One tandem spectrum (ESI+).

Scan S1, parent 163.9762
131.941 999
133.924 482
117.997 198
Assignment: Reads as inorganic or metal-containing ion. A better scan would help confirm this. Eluted at 1124 s.

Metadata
Species: Homo sapiens
Instrument: LTQ Orbitrap Velos (Thermo Scientific)
Material: maternal plasma
Title: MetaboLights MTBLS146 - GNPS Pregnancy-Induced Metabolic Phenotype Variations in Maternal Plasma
